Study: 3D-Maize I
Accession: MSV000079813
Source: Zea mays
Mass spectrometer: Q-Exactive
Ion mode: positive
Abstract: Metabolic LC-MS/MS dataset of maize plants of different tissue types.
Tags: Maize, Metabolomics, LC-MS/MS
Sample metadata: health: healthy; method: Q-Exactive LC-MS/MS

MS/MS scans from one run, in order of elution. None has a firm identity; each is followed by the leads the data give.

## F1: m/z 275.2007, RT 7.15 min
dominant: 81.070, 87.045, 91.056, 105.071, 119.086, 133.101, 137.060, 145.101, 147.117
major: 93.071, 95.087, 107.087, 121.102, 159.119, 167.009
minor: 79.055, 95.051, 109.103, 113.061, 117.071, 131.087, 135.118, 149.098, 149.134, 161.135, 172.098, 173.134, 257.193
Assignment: Low-mass fragments fit 173.134 C13H17+, 147.117 C11H15+, 145.101 C11H13+, 133.101 C10H13+, 131.087 C10H11+, 119.086 C9H11+, 117.071 C9H9+, 113.061 C6H9O2+, 87.045 C4H7O2+, 81.070 C6H9+.

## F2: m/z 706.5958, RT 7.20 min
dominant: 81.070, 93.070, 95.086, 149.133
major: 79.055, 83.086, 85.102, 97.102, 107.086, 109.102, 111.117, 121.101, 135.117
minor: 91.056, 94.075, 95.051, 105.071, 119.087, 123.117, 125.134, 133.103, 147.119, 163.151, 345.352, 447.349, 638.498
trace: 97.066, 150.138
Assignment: Best ion formula, uncertain: C43H80NO6+.
Peak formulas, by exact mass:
m/z 447.349 C28H47O4+
m/z 345.352 C25H45+
m/z 149.133 C11H17+
m/z 135.117 C10H15+
m/z 125.134 C9H17+
m/z 111.117 C8H15+
m/z 109.102 C8H13+
m/z 107.086 C8H11+
m/z 97.102 C7H13+
m/z 97.066 C6H9O+
m/z 95.086 C7H11+
m/z 93.070 C7H9+
m/z 85.102 C6H13+
m/z 83.086 C6H11+
m/z 81.070 C6H9+
m/z 79.055 C6H7+

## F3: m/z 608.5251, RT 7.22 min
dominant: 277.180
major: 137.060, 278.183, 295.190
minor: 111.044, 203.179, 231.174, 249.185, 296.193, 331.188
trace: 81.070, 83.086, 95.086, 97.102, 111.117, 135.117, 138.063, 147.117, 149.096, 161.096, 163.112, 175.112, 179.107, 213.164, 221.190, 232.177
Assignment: Best ion formula, uncertain: C37H70NO5+. Another ion of the same compound would help confirm this.
Peak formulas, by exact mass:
m/z 295.190 C17H27O4+
m/z 277.180 C17H25O3+
m/z 249.185 C16H25O2+
m/z 231.174 C16H23O+
m/z 203.179 C15H23+
m/z 137.060 C8H9O2+
m/z 111.044 C6H7O2+

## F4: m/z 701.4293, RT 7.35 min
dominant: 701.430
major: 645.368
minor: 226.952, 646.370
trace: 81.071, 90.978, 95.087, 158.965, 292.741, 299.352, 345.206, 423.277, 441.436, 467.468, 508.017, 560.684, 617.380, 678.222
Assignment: Likely formula C42H63O5P ([M+Na]+, ion C42H63NaO5P+). Class: Organic phosphoric acids and derivatives. Another ion of the same compound would help confirm this.
Peak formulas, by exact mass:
m/z 701.430 precursor
m/z 645.368 C38H55NaO5P+ (loss of C4H8)
m/z 617.380 C39H54O4P+ (loss of C3H9NaO)
m/z 95.087 C7H11+
m/z 81.071 C6H9+

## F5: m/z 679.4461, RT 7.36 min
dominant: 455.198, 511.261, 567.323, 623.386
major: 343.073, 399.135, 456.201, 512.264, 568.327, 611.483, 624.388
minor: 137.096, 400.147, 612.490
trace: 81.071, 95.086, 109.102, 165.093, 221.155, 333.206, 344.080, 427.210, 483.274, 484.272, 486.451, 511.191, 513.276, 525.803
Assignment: Likely formula C42H63O5P ([M+H]+, ion C42H64O5P+). Class: Organic phosphoric acids and derivatives.
Peak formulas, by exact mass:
m/z 623.386 C38H56O5P+ (loss of C4H8)
m/z 567.323 C34H48O5P+
m/z 511.261 C30H40O5P+
m/z 455.198 C26H32O5P+
m/z 400.147 C22H25O5P+•
m/z 399.135 C22H24O5P+
m/z 343.073 C18H16O5P+
m/z 137.096 C9H13O+

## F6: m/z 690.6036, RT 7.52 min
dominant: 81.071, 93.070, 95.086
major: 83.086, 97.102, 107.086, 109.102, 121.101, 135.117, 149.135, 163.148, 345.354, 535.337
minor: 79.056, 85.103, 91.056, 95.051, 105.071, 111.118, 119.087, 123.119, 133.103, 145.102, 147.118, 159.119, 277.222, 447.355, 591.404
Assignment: Best ion formula, uncertain: C43H80NO5+.
Peak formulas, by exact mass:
m/z 345.354 C25H45+
m/z 163.148 C12H19+
m/z 145.102 C11H13+
m/z 135.117 C10H15+
m/z 109.102 C8H13+
m/z 107.086 C8H11+
m/z 97.102 C7H13+
m/z 95.086 C7H11+
m/z 93.070 C7H9+
m/z 83.086 C6H11+
m/z 81.071 C6H9+

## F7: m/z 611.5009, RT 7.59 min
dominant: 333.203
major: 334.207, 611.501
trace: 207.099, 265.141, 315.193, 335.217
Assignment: Ranked ion formulas (unconfirmed): C35H67N2O6+, score 0.18.

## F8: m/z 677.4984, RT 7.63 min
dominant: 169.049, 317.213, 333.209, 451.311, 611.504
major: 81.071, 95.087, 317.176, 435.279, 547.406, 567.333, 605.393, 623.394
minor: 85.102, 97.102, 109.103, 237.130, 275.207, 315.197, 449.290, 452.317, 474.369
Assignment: Best ion formula, uncertain: C40H69O8+.

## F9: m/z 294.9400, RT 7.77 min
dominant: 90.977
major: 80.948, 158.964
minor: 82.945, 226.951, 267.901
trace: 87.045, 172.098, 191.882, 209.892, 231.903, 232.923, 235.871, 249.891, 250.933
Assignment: Reads as inorganic or metal-containing ion.

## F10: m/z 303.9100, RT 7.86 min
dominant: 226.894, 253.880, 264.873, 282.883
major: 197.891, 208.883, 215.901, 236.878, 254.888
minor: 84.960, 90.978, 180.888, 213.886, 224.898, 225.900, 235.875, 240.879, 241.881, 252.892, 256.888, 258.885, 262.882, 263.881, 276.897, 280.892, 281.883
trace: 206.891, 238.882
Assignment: Reads as inorganic or metal-containing ion.
